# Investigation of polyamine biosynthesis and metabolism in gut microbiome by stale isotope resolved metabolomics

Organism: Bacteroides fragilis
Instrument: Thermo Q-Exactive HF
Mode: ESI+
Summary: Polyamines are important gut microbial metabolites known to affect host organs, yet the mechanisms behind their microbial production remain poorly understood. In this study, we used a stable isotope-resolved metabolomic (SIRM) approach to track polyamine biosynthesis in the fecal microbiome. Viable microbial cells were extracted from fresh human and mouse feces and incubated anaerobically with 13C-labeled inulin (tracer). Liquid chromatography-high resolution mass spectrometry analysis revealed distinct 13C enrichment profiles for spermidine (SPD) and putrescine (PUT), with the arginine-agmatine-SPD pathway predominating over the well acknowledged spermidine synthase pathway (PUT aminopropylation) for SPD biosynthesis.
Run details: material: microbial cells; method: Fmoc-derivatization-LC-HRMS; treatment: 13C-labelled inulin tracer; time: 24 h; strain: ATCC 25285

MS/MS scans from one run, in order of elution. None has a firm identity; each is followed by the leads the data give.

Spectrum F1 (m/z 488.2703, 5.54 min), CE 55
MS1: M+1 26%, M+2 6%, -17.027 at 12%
strong (>30%): 73.029 [C3H5O2+] 179.086 [C14H11+]
medium (5-30%): 89.060 [C4H9O2+] 110.072 178.078 [C14H10+•]
weak (<5%): 84.081 180.089
Annotation: Tentatively O=C(O)CCOCCOCCOCCOCCOCCOCCOCCOCCC(=O)O (C20H38O12, [M+NH4]+). A better scan would help confirm this. Estimated probability 0.51.
Chance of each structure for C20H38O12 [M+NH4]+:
  O=C(O)CCOCCOCCOCCOCCOCCOCCOCCOCCC(=O)O 51%
  O=C(CCC(=O)OCCOCCOCCOCCO)OCCOCCOCCOCCO 3%
  COC(=O)COCCOCCOCCOCCOCCOCCOCCOCC(=O)OC 3%
  other 43%

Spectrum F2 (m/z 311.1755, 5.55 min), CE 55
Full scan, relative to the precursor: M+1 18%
strong (>30%): 178.078 [C14H10+•] 179.086 [C14H11+ (loss of C5H12N2O2)]
medium (5-30%): 72.082 [C4H10N+] 180.089
Annotation: [M+H]+ of C19H22N2O2; a weak lead is NCCCCNC(=O)OCC1c2ccccc2-c2ccccc21 or something close to it. Class: Fluorenes. Estimated probability 0.52.
Chance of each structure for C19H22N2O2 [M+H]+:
  NCCCCNC(=O)OCC1c2ccccc2-c2ccccc21 46%
  other 54%

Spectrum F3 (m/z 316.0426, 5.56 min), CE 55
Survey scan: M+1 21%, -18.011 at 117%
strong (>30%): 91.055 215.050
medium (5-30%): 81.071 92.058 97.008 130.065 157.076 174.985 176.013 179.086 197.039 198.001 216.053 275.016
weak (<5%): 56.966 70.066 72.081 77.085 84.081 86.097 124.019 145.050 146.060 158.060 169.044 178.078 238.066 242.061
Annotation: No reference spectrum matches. Ranked ion formulas (unconfirmed): C11H14N3O4S2+ (75% of fragment height). Low-mass fragments fit 130.065 C9H8N+, 91.055 C7H7+, 81.071 C6H9+.

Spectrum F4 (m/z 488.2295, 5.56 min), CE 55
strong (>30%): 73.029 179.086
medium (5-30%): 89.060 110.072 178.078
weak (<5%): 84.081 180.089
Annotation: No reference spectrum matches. No confident formula. Low-mass fragments fit 110.072 C5H8N3+, 89.060 C4H9O2+, 73.029 C3H5O2+. The spectrum may be mixed.

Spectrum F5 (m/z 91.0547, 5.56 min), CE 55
strong (>30%): 91.055 [C7H7+ (precursor)]
medium (5-30%): 56.966 65.039 [C5H5+ (loss of C2H2)]
weak (<5%): 60.903 79.019
Annotation: Best ion formula, uncertain: C7H7+. Estimated probability 0.77. The spectrum may be mixed.

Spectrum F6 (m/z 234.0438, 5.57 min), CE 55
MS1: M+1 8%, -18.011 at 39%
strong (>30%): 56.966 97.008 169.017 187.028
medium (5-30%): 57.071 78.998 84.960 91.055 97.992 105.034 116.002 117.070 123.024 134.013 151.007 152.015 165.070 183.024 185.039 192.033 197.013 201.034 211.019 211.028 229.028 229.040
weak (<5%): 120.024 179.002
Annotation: Likely calcium adduct ion: CaC10H12NO3+. Estimated probability 0.61.

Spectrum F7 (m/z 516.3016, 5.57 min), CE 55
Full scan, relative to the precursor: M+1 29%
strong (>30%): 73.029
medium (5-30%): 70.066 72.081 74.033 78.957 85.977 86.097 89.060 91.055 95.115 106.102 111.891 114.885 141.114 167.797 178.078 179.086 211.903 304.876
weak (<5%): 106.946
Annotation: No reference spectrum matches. Ranked ion formulas (unconfirmed): C22H46NO12+ (49% of fragment height). Assuming C22H46NO12+: fragment formulas: 179.086 C14H11+, 91.055 C7H7+, 89.060 C4H9O2+, 73.029 C3H5O2+.

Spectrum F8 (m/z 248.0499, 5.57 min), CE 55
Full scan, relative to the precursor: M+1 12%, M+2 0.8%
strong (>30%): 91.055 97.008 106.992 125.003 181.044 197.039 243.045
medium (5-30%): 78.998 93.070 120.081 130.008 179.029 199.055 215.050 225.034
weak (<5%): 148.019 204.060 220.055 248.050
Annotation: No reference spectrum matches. No confident formula. Low-mass fragments fit 93.070 C7H9+, 91.055 C7H7+.

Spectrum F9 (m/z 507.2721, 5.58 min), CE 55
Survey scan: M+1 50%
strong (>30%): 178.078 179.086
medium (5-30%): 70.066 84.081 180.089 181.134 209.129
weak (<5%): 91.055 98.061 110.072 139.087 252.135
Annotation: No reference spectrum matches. No confident formula. Low-mass fragments fit 84.081 C5H10N+, 70.066 C4H8N+.

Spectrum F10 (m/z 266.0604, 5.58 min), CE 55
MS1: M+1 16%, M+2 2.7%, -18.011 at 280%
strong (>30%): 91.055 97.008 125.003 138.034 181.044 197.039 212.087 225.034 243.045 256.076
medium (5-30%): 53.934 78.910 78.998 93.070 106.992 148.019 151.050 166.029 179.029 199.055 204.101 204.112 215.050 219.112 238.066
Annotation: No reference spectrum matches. No confident formula. Losses from the precursor: CO to 238.066. Low-mass fragments fit 151.050 C7H7N2O2+, 93.070 C7H9+, 91.055 C7H7+.

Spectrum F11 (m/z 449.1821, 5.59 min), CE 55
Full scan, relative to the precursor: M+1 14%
strong (>30%): 110.072 [C5H8N3+] 178.078 [C14H10+•] 179.086 [C14H11+]
medium (5-30%): 122.072 [C6H8N3+] 156.077 [C6H10N3O2+] 180.089 202.876
weak (<5%): 91.055 95.061 [C5H7N2+] 164.082 [C8H10N3O+] 304.871
Annotation: Tentatively O=C(CCNC(=O)OCC1c2ccccc2-c2ccccc21)NC(Cc1cnc[nH]1)C(=O)O (C24H24N4O5, [M+H]+). Estimated probability 0.52.
Chance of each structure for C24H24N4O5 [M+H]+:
  O=C(CCNC(=O)OCC1c2ccccc2-c2ccccc21)NC(Cc1cnc[nH]1)C(=O)O 52%
  other 48%

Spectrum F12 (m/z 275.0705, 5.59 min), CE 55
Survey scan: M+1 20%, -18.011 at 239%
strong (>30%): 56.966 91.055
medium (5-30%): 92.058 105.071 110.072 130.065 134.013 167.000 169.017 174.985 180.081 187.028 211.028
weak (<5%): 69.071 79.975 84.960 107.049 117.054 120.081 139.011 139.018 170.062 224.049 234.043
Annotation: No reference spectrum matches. No confident formula. Low-mass fragments fit 110.072 C5H8N3+, 105.071 C8H9+, 91.055 C7H7+.

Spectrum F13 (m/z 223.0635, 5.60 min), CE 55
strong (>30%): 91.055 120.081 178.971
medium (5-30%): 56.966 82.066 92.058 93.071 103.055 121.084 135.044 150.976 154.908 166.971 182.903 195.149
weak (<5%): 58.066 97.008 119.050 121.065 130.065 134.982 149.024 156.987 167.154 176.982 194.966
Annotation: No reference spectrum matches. No confident formula. Low-mass fragments fit 120.081 C8H10N+, 103.055 C8H7+, 93.071 C7H9+, 91.055 C7H7+, 82.066 C5H8N+.

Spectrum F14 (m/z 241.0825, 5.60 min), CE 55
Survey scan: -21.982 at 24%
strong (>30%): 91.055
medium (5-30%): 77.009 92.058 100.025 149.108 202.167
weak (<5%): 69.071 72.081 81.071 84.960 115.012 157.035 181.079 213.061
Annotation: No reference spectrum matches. Ranked ion formulas (unconfirmed): C10H13N2O5+ (45% of fragment height). Low-mass fragments fit 91.055 C7H7+.

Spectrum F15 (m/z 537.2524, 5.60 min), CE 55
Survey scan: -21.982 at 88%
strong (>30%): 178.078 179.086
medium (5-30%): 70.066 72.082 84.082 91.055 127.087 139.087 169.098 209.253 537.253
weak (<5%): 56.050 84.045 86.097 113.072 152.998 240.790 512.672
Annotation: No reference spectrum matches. No confident formula. Low-mass fragments fit 169.098 C8H13N2O2+, 139.087 C7H11N2O+, 127.087 C6H11N2O+, 91.055 C7H7+, 84.082 C5H10N+, 72.082 C4H10N+, 70.066 C4H8N+.
